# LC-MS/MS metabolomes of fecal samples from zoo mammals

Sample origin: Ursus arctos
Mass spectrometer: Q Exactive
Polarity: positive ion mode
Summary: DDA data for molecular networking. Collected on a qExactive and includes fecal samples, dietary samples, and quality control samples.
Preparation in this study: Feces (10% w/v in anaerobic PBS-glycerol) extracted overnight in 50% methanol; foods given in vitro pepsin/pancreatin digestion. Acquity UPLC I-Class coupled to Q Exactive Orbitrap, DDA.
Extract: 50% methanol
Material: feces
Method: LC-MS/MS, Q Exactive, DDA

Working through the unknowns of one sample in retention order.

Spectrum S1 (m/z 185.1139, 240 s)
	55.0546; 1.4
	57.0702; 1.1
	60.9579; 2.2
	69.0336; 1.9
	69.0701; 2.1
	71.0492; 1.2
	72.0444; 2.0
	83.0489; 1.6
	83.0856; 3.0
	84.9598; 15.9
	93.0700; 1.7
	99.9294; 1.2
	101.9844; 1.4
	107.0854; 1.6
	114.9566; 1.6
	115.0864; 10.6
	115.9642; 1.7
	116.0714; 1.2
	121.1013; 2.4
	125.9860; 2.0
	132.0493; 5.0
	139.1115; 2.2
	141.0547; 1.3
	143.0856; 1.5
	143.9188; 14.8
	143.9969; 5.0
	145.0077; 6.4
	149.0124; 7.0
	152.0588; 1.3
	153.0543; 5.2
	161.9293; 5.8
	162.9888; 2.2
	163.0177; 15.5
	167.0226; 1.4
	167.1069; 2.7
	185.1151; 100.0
Low-mass fragments fit 115.0864 C5H11N2O+, 57.0702 C4H9+. Formula: undetermined. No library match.

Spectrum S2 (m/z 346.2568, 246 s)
	60.0446; 100.0 C2H6NO+
	99.0803; 3.9
	131.0014; 4.7
	142.1223; 5.1 C8H16NO+
	149.0121; 13.5
	155.1066; 4.5 C9H15O2+
	160.1331; 10.8 C8H18NO2+
	173.1173; 9.8 C9H17O3+
	196.1330; 5.4
	211.1325; 4.3
	214.1433; 3.3
	221.1532; 4.6
	232.1544; 4.7 C11H22NO4+
	250.0386; 4.3
	306.0645; 10.5
	324.0747; 7.8
	346.2579; 4.3 C18H36NO5+ (precursor)
C18H36NO5+; most likely C18H35NO5 as [M+H]+. No structure assigned. This scan alone may not settle the call. (p = 0.88).
Candidates for C18H35NO5 [M+H]+, with the chance of each: Broussonetine D, O=C(CCCCO)CCCCCCCCC1NC(CO)C(O)C1O, p=0.25 | OCCCC(O)CCCCCC=CCCC1NC(CO)C(O)C1O (in silico), p=0.05 | something else, p=0.70

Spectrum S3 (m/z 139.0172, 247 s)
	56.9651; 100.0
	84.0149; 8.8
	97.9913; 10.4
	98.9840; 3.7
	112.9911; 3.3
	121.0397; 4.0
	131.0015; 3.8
Likely calcium adduct ion: CaC4H7N2O+. (p = 0.92)

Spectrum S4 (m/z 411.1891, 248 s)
	89.1073; 4.0 C4H13N2+
	145.0283; 9.3 C9H5O2+
	147.0439; 30.5 C9H7O2+ coumaroyl acylium
	177.0545; 100.0 C10H9O3+ feruloyl acylium
	218.1174; 5.7 C13H16NO2+ from *CCCCNC(=O)C=Cc1ccc(O)cc1
	235.1439; 21.4 C13H19N2O2+ from *NCCCCNC(=O)C=Cc1ccc(O)cc1
	248.1276; 3.5
	265.1543; 14.4 C14H21N2O3+
Likely COc1cc(C=CC(=O)NCCCCNC(=O)C=Cc2ccc(O)cc2)ccc1O (C23H26N2O5, [M+H]+). Class: Cinnamic acids and derivatives. (p = 0.72).
Candidates for C23H26N2O5 [M+H]+, with the chance of each: COc1cc(C=CC(=O)NCCCCNC(=O)C=Cc2ccc(O)cc2)ccc1O, p=0.72 | Coumaroyl feruloylputrescine, COc1cc(C=CC(=O)N(CCCCN)C(=O)C=Cc2ccc(O)cc2)ccc1O, p=0.04 | something else, p=0.24

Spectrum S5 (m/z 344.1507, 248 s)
	126.0218; 9.2 C2H8NO3S+
	135.0802; 24.0 C9H11O+
	137.0960; 8.4 C9H13O+
	159.1166; 3.9
	163.0752; 21.9 C10H11O2+
	177.1272; 100.0 C12H17O+
	191.1428; 35.3 C13H19O+
	193.1584; 3.1
	219.1376; 11.1 C14H19O2+
	288.0894; 6.1 C12H18NO5S+
	344.1509; 7.9 C16H26NO5S+ (precursor)
Tentative composition C16H26NO5S+. This scan alone may not settle the call. (p = 0.77)

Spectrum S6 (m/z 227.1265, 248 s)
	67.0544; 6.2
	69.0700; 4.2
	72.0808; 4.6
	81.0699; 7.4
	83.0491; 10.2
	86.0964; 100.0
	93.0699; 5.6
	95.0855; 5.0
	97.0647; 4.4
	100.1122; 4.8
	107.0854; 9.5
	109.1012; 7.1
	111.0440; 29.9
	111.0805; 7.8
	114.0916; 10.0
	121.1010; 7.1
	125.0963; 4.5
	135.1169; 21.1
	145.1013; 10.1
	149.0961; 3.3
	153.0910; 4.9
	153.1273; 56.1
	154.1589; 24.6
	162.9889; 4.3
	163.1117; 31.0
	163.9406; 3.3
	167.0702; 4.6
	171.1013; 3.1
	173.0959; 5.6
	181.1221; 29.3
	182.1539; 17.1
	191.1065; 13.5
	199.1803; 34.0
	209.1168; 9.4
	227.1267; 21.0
Precursor loses 2 H2O to 191.1065, CH2O2 to 181.1221, CH2O2 + H2O to 163.1117, C2H2O3 to 153.1273. Low-mass fragments fit 163.1117 C11H15O+, 153.1273 C10H17O+, 135.1169 C10H15+, 121.1010 C9H13+, 111.0805 C7H11O+, 111.0440 C6H7O2+, 109.1012 C8H13+, 107.0854 C8H11+, 93.0699 C7H9+, 86.0964 C5H12N+, 83.0491 C5H7O+, 81.0699 C6H9+, 67.0544 C5H7+. Often a marker: 86.0964 (leucine or isoleucine immonium); isomers are possible. Formula: undetermined. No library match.

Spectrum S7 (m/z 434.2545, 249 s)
	67.0543; 18.0 C5H7+
	81.0699; 22.8 C6H9+
	88.0395; 12.8 C3H6NO2+
	93.0699; 12.7 C7H9+
	95.0855; 11.9 C7H11+
	99.0805; 10.6 C6H11O+
	121.1012; 13.1 C9H13+
	122.0272; 13.4 C3H8NO2S+
	126.1279; 15.5 C8H16N+
	132.0115; 18.8 C4H6NO2S+
	133.1008; 11.2 C10H13+
	135.1169; 15.2 C10H15+
	140.1434; 11.9 C9H18N+
	147.1169; 11.5 C11H15+
	149.1324; 18.0 C11H17+
	151.1118; 14.8 C10H15O+
	155.0893; 11.2 C9H15S+
	158.0275; 11.1 C6H8NO2S+
	159.1162; 15.2 C12H15+
	161.1325; 12.8 C12H17+
	173.1181; 11.4 C9H17O3+
	177.1277; 10.9 C12H17O+
	195.1374; 16.4 C12H19O2+
	204.1052; 23.3 C9H18NO2S+
	216.0692; 13.4 C9H14NO3S+
	223.1135; 10.7
	241.1953; 9.4 C18H25+
	244.1364; 100.0 C12H22NO2S+
	277.2160; 68.7 C18H29O2+
	295.2269; 32.6 C18H31O3+
	314.1416; 16.1
	316.1584; 16.8 C15H26NO4S+
	352.2305; 15.5 C20H34NO2S+
	370.2424; 14.1 C20H36NO3S+
	398.2355; 61.1 C21H36NO4S+
	416.2462; 71.3 C21H38NO5S+
C21H40NO6S+; most likely C21H39NO6S as [M+H]+. No structure assigned. (p = 0.87)

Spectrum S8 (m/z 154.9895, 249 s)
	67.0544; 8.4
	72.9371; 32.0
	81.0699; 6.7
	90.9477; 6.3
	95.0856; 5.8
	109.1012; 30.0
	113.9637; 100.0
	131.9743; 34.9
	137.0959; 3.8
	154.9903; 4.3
Reads as inorganic or metal-containing ion. (p = 0.80)

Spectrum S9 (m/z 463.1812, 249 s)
	72.0809; 1.4 C4H10N+
	81.0700; 0.8 C6H9+
	84.0445; 3.5 C4H6NO+
	86.0965; 0.7 C5H12N+
	93.0698; 0.6 C7H9+
	95.0855; 1.6 C7H11+
	97.0284; 0.5
	102.0549; 3.2 C4H8NO2+
	107.0855; 0.7 C8H11+
	109.1014; 1.5 C8H13+
	121.1011; 0.8 C9H13+
	126.0218; 2.9
	130.0500; 13.4 C5H8NO3+
	131.0532; 0.6
	135.1168; 0.6 C10H15+
	145.1015; 0.7 C11H13+
	147.1167; 0.8 C11H15+
	148.0605; 14.2 C5H10NO4+
	149.0637; 0.7
	159.1168; 1.4 C12H15+
	161.1322; 0.6 C12H17+
	199.0366; 2.2 C10H8NaO3+
	199.1488; 0.7 C15H19+
	208.0637; 0.8
	209.1334; 0.5
	213.1632; 0.8 C16H21+
	227.1434; 0.6 C16H19O+
	279.2322; 0.8
	287.1366; 3.2 C14H20N2NaO3+
	337.2532; 1.4
	447.1546; 0.6
	448.1592; 2.8 C23H25N2NaO6+•
	463.1833; 100.0 C24H28N2NaO6+ (precursor)
Likely Diferuloyl putrescine, COc1cc(C=CC(=O)NCCCCNC(=O)C=Cc2ccc(O)c(OC)c2)ccc1O (C24H28N2O6, [M+Na]+). Class: Cinnamic acids and derivatives. Another ion of the same compound would help confirm this. (p = 0.88)

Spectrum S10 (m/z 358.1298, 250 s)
	71.0856; 6.5 C5H11+
	79.0541; 6.7 C6H7+
	81.0699; 6.6 C6H9+
	85.0282; 18.5 C4H5O2+
	86.0963; 4.1 C5H12N+
	95.0855; 7.5 C7H11+
	99.0803; 3.1 C6H11O+
	105.0694; 3.4 C8H9+
	107.0492; 4.2 C7H7O+
	107.0855; 3.3 C8H11+
	109.0648; 4.1 C7H9O+
	116.0706; 3.5 C5H10NO2+
	121.0647; 3.2 C8H9O+
	126.0219; 36.2 C2H8NO3S+
	135.0440; 15.2 C8H7O2+
	135.1165; 6.5 C10H15+
	137.0592; 3.6 C8H9O2+
	145.1009; 7.0 C11H13+
	149.0598; 26.2 C9H9O2+
	151.0752; 10.4 C9H11O2+
	159.1166; 6.7 C12H15+
	161.1324; 6.8 C12H17+
	163.0755; 3.4 C10H11O2+
	163.1118; 37.3 C11H15O+
	177.0547; 4.1 C10H9O3+
	177.1273; 10.0 C12H17O+
	179.1434; 13.9 C12H19O+
	187.1121; 6.5 C13H15O+
	191.1066; 49.7 C12H15O2+
	205.1226; 41.7 C13H17O2+
	207.1376; 8.9 C13H19O2+
	209.1176; 17.3 C12H17O3+
	233.1172; 45.2 C14H17O3+
	316.1212; 39.0 C14H22NO5S+
	317.1458; 10.5
	358.1312; 100.0 C16H24NO6S+ (precursor)
Tentative composition C16H24NO6S+. (p = 0.88)

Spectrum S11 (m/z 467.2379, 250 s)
	67.0544; 14.7 C5H7+
	69.0699; 15.2 C5H9+
	71.0856; 8.6 C5H11+
	79.0542; 10.4 C6H7+
	81.0697; 18.2 C6H9+
	93.0699; 21.8 C7H9+
	95.0855; 20.6 C7H11+
	97.1011; 10.7 C7H13+
	98.9841; 100.0 H4O4P+
	99.0804; 11.5 C6H11O+
	105.0699; 7.9 C8H9+
	107.0856; 17.6 C8H11+
	109.1011; 13.4 C8H13+
	119.0854; 11.0 C9H11+
	121.1011; 27.6 C9H13+
	123.1168; 8.0 C9H15+
	125.0959; 9.4 C8H13O+
	133.1010; 12.1 C10H13+
	135.1171; 17.1 C10H15+
	137.0959; 22.6 C9H13O+
	139.1115; 9.9 C9H15O+
	147.1171; 14.4 C11H15+
	149.1326; 16.5 C11H17+
	151.1117; 13.6 C10H15O+
	155.0106; 19.3 C3H8O5P+
	161.1325; 11.8 C12H17+
	165.1271; 8.9 C11H17O+
	173.0208; 35.8 C3H10O6P+
	181.1224; 10.3 C11H17O2+
	231.2099; 8.1 C17H27+
	241.1957; 10.7 C18H25+
	249.2215; 13.0 C17H29O+
	259.2058; 11.6 C18H27O+
	277.2158; 68.9 C18H29O2+
	295.2259; 20.6 C18H31O3+
	343.1649; 11.2
A weak lead: LPA 18:2;O2, C21H39O9P, [M+H]+. (p = 0.61)

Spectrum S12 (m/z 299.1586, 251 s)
	70.0652; 19.6 C4H8N+
	86.0964; 12.7 C5H12N+
	116.0706; 100.0 C5H10NO2+
	140.1068; 3.2
	156.1019; 24.0 C8H14NO2+
	167.0816; 3.1
[M+H]+ of C14H22N2O5; a weak lead is CCC(C)C(NC(=O)C1CO1)C(=O)N1CCCC1C(=O)O or something close to it. Class: Carboxylic acids and derivatives. (p = 0.52).
Candidates for C14H22N2O5 [M+H]+, with the chance of each: CCC(C)C(NC(=O)C1CO1)C(=O)N1CCCC1C(=O)O, p=0.17 | CCC(C)C(NC(=O)C(C)=O)C(=O)N1CCCC1C(=O)O (in silico), p=0.03 | something else, p=0.80

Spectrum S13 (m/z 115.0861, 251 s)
	56.0498; 2.7 C3H6N+
	58.0654; 21.1 C3H8N+
	87.0917; 13.6 C4H11N2+
	115.0865; 100.0 C5H11N2O+ (precursor)
[M+H]+ of C5H10N2O; best candidate, uncertain: 1,3-Dimethyl-2-imidazolidinone, CN1CCN(C)C1=O. (p = 0.68).
Candidates for C5H10N2O [M+H]+, with the chance of each: 1,3-Dimethyl-2-imidazolidinone, CN1CCN(C)C1=O, p=0.68 | 1-methylpiperazin-2-one, CN1CCNCC1=O, p=0.07 | something else, p=0.25

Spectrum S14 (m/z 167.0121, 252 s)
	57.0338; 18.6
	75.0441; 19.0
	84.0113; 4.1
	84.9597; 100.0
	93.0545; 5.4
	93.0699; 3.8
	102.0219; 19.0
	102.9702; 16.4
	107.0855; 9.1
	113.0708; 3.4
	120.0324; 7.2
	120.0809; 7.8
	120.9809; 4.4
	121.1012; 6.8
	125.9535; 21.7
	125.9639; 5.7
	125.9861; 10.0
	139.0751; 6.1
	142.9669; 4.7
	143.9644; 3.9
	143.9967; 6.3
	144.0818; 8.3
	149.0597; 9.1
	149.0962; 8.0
Reads as inorganic or metal-containing ion. This scan alone may not settle the call. (p = 0.78)

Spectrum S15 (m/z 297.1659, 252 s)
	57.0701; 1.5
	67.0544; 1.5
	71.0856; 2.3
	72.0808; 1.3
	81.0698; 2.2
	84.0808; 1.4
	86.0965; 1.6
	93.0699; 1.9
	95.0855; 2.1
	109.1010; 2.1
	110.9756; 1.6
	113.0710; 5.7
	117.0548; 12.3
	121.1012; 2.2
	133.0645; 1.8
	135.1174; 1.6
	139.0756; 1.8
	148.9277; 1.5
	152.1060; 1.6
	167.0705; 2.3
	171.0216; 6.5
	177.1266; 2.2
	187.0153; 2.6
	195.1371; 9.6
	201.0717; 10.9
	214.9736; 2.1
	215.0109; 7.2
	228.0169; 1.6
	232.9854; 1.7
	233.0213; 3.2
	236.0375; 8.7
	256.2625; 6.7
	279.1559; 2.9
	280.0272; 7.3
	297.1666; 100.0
Precursor loses H2O to 279.1559. Low-mass fragments fit 135.1174 C10H15+, 121.1012 C9H13+, 117.0548 C5H9O3+, 109.1010 C8H13+, 95.0855 C7H11+, 93.0699 C7H9+, 86.0965 C5H12N+, 84.0808 C5H10N+, 81.0698 C6H9+, 72.0808 C4H10N+, 71.0856 C5H11+, 67.0544 C5H7+, 57.0701 C4H9+. Formula: undetermined. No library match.

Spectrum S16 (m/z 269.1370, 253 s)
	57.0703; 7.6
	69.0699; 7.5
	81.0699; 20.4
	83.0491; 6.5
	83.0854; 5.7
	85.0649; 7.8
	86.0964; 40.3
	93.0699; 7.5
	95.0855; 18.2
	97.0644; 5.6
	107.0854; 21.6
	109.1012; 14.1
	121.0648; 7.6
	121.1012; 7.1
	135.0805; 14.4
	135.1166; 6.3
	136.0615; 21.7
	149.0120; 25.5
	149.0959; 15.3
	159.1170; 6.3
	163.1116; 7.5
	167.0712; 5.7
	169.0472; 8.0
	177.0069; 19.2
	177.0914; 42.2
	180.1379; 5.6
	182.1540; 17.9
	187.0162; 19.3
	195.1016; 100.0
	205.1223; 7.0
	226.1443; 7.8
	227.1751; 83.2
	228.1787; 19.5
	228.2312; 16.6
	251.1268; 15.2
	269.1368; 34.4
Precursor loses H2O to 251.1268, C6H10O5 to 107.0854. Low-mass fragments fit 163.1116 C11H15O+, 159.1170 C12H15+, 149.0959 C10H13O+, 136.0615 C5H6N5+, 135.1166 C10H15+, 135.0805 C9H11O+, 121.1012 C9H13+, 121.0648 C8H9O+, 109.1012 C8H13+, 107.0854 C8H11+, 95.0855 C7H11+, 93.0699 C7H9+, 86.0964 C5H12N+, 85.0649 C5H9O+, 83.0854 C6H11+, 83.0491 C5H7O+, 81.0699 C6H9+, 69.0699 C5H9+, 57.0703 C4H9+. Often a marker: 136.0615 (protonated adenine), 86.0964 (leucine or isoleucine immonium); isomers are possible. Formula: undetermined. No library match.
